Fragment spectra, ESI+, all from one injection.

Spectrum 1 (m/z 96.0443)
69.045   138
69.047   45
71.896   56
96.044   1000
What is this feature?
Ion formula probably C5H6NO+. Eluted at 382 s.

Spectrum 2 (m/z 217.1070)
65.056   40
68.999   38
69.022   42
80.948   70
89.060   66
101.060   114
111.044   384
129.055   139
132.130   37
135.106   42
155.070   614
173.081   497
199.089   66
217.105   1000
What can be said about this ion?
Formula candidates: C10H17O5+ (67% of fragment height). Top candidate: [M+H]+ of C10H16O5. Under C10H17O5+: peaks explained: 173.081 C8H13O4+, 155.070 C8H11O3+, 129.055 C6H9O3+, 111.044 C6H7O2+, 101.060 C5H9O2+, 89.060 C4H9O2+. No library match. Eluted at 382 s.

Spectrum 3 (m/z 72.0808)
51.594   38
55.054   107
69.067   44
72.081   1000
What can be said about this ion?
Ion formula C4H10N+; adduct and structure open. Possibly formed in the source. (p = 0.98). Eluted at 384 s.
Peaks: 55.054 = C4H7+ loss of NH3 | 72.081 = precursor

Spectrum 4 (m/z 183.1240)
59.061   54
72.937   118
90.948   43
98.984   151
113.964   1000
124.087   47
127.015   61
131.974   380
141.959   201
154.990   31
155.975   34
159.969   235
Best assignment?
Ion formula C8H15N4O+; adduct and structure open. Another ion of the same compound would help confirm this. Much of the strong signal is not assigned to this ion. Eluted at 388 s.

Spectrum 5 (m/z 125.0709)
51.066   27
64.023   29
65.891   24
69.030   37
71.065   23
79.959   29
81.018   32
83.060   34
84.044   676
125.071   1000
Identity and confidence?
Ion formula C6H9N2O+; adduct and structure open. This scan alone may not settle the call. (p = 0.97). Eluted at 389 s.
Peaks: 83.060 = C4H7N2+ loss of C2H2O | 84.044 = C4H6NO+ loss of C2H3N | 125.071 = precursor

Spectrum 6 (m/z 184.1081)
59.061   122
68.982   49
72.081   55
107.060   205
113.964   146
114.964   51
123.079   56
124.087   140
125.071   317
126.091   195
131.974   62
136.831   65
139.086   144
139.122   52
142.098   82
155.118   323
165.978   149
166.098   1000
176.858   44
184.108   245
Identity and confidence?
Likely formula C8H13N3O2 ([M+H]+, ion C8H14N3O2+). (p = 0.83). Eluted at 389 s.
Peaks: 59.061 = C2H7N2+ | 72.081 = C4H10N+ | 107.060 = C6H7N2+ loss of C2H7NO2 | 124.087 = C6H10N3+ loss of C2H4O2 | 125.071 = C6H9N2O+ loss of C2H5NO | 126.091 = C7H12NO+ loss of CH2N2O | 139.086 = C7H11N2O+ loss of CH3NO | 142.098 = C6H12N3O+ loss of C2H2O | 166.098 = C8H12N3O+ loss of H2O | 184.108 = precursor

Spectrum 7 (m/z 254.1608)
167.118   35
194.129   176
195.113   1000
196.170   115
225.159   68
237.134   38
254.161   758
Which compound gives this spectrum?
Tentatively Verpacamide A, NC(N)=NCCCC1NC(=O)C2CCCN2C1=O or a related isomer (C11H19N5O2, [M+H]+). Likely class: Carboxylic acids and derivatives. (p = 0.58). Eluted at 390 s.
Candidates for C11H19N5O2 [M+H]+, with the chance of each: Verpacamide A, NC(N)=NCCCC1NC(=O)C2CCCN2C1=O, p=58% | not listed, p=42%
Peaks: 194.129 = C10H16N3O+ loss of CH4N2O | 195.113 = C10H15N2O2+ loss of CH5N3 | 254.161 = precursor

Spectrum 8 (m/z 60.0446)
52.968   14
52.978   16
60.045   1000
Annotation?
Ion formula C2H6NO+; adduct and structure open. Possibly formed in the source. Eluted at 391 s.

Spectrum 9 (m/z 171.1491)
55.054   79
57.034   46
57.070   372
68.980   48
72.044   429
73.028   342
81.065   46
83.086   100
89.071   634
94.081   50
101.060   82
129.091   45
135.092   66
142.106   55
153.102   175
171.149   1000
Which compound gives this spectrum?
[M+H]+ of C9H18N2O; best candidate, uncertain: 3-Cyclohexyl-1,1-dimethylurea, CN(C)C(=O)NC1CCCCC1. This scan alone may not settle the call. (p = 0.68). Eluted at 392 s.
Candidates for C9H18N2O [M+H]+, with the chance of each: 3-Cyclohexyl-1,1-dimethylurea, CN(C)C(=O)NC1CCCCC1, p=68% | not listed, p=32%
Peaks: 55.054 = C4H7+ | 57.034 = C3H5O+ | 57.070 = C4H9+ | 72.044 = C3H6NO+ loss of C6H13N | 83.086 = C6H11+ loss of C3H8N2O | 89.071 = C3H9N2O+ loss of C6H10 | 171.149 = precursor

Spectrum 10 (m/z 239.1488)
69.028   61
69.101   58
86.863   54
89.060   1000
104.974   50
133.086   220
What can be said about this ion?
[M+H]+ of C10H22O6, probably pentaethylene glycol, OCCOCCOCCOCCOCCO. (p = 0.76). Eluted at 394 s.
Candidates for C10H22O6 [M+H]+, with the chance of each: pentaethylene glycol, OCCOCCOCCOCCOCCO, p=76% | not listed, p=24%
Peaks: 89.060 = C4H9O2+ from *CCOCCO | 133.086 = C6H13O3+ from *CCOCCOCCO

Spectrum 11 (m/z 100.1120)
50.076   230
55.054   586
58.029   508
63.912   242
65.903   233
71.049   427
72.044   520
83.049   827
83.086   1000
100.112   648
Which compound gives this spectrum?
Ion formula C6H14N+; adduct and structure open. Another ion of the same compound would help confirm this. Eluted at 396 s.

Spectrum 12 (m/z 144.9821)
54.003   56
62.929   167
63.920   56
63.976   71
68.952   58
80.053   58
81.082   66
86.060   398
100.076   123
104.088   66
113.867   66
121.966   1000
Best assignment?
Reads as inorganic or metal-containing ion. (p = 0.80). Eluted at 398 s.

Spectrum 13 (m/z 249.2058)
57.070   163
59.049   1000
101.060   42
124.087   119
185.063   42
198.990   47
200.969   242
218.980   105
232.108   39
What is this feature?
By mass alone: 124.087 C6H10N3+, 59.049 C3H7O+, 57.070 C4H9+. Formula candidates: C13H29O4+ (46% of fragment height). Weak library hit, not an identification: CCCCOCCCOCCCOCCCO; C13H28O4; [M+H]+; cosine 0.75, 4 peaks. Eluted at 400 s.

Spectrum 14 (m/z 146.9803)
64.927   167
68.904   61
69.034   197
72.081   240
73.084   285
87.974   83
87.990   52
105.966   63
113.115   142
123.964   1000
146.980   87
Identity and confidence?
No confident formula. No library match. Eluted at 401 s.

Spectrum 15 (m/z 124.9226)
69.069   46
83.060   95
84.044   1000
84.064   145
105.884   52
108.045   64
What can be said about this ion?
No confident formula. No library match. Eluted at 404 s.

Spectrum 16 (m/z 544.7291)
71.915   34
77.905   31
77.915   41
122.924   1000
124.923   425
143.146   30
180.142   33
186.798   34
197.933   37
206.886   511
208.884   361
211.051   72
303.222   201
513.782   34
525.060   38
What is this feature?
Reads as inorganic or metal-containing ion. (p = 0.80). Eluted at 407 s.

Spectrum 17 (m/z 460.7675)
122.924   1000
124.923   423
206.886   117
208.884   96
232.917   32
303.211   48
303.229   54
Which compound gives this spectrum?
Reads as inorganic or metal-containing ion. (p = 0.80). Eluted at 407 s.

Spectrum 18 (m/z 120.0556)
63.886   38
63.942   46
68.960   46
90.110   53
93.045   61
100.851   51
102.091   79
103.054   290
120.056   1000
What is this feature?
Ion formula probably C6H6N3+. Eluted at 409 s.

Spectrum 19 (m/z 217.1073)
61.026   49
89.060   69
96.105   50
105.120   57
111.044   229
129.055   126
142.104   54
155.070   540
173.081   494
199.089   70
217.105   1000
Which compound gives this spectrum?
Formula candidates: C10H17O5+ (68% of fragment height). Top candidate: [M+H]+ of C10H16O5. Under C10H17O5+: main product ions: 173.081 C8H13O4+, 155.070 C8H11O3+, 129.055 C6H9O3+, 111.044 C6H7O2+, 89.060 C4H9O2+. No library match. Eluted at 416 s.

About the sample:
Species: Komagataella phaffii
Instrument: Q Exactive HF
Preparation in this study: HILIC separation on ACQUITY UPLC BEH Amide column (2.1 x 150 mm, 1.7 um), 10 mM ammonium formate with 0.125% formic acid, water/acetonitrile gradient; Q Exactive HF data-dependent MS/MS, positive mode.
Run details: method: HILIC BEH Amide, positive mode, Q Exactive HF, ddMS2
Project: Komagataella phaffii metabolites BEH Amide 10mM HCOONH4 17min
